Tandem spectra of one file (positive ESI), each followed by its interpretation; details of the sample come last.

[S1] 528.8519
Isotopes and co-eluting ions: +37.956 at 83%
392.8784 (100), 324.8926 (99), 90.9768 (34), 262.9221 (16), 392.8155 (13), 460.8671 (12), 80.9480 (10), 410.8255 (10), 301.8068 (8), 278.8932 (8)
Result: Likely inorganic or metal-containing ion. (p = 0.80). Retention time: 23.5 min. Collision energy 25.

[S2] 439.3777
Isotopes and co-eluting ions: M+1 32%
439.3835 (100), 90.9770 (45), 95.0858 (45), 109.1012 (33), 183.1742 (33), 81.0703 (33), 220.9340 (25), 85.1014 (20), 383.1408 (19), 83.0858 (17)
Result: Low-mass fragments fit 109.1012 C8H13+, 95.0858 C7H11+, 85.1014 C6H13+, 83.0858 C6H11+, 81.0703 C6H9+. No confident formula. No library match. Retention time: 23.6 min. Collision energy 25.

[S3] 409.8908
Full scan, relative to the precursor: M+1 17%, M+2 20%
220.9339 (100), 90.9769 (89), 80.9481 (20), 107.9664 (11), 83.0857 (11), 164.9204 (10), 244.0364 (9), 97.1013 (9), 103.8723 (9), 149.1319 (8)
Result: Likely inorganic or metal-containing ion. (p = 0.65). Retention time: 23.2 min. Collision energy 25.

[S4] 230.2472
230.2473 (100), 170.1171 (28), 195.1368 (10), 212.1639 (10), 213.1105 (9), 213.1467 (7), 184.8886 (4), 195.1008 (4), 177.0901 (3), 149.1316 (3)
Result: No confident formula. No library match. The spectrum may be mixed. Retention time: 23.5 min. Collision energy 25.

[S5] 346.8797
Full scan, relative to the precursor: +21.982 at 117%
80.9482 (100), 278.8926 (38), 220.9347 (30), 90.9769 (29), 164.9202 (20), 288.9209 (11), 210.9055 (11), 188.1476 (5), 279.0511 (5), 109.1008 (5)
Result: Likely inorganic or metal-containing ion. (p = 0.80). Retention time: 23.9 min. Collision energy 25.

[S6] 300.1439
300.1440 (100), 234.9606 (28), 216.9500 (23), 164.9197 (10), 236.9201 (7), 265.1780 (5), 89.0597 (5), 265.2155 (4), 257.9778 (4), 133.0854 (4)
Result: Low-mass fragments fit 89.0597 C4H9O2+. No confident formula. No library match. The spectrum may be mixed. Retention time: 23.4 min. Collision energy 25.

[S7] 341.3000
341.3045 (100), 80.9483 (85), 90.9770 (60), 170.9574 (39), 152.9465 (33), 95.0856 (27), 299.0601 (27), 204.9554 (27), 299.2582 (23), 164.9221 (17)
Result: Low-mass fragments fit 95.0856 C7H11+. No confident formula. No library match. Retention time: 23.3 min. Collision energy 25.

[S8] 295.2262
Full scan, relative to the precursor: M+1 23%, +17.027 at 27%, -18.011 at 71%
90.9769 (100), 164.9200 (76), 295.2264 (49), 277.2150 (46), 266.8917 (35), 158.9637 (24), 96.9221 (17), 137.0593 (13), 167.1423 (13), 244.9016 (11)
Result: C18H31O3+; most likely C18H30O3 as [M+H]+. No structure assigned. Much of the strong signal is not assigned to this ion. Retention time: 24.0 min. Collision energy 25.

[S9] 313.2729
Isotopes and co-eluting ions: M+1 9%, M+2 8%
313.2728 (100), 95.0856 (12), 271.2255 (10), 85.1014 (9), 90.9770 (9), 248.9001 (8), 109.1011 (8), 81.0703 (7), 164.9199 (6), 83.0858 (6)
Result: Likely the lipid MG 16:0 (C19H38O4, [M+H-H2O]+). (p = 0.72). Retention time: 24.0 min. Collision energy 25.
Annotated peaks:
- m/z 313.2728 C19H37O3+ precursor
- m/z 109.1011 C8H13+
- m/z 95.0856 C7H11+
- m/z 85.1014 C6H13+
- m/z 83.0858 C6H11+
- m/z 81.0703 C6H9+

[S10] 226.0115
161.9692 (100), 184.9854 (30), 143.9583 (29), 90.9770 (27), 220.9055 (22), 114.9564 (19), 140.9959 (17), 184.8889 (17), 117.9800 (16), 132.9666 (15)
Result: Likely inorganic or metal-containing ion. (p = 0.80) The spectrum may be mixed. Retention time: 23.7 min. Collision energy 25.

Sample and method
Organism or sample type: Homo sapiens
Mass spectrometer: ABI Sciex 6600 TripleTOF
Strain: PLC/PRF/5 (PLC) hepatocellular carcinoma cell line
Material: Cultured cells
Genotype: wild type
This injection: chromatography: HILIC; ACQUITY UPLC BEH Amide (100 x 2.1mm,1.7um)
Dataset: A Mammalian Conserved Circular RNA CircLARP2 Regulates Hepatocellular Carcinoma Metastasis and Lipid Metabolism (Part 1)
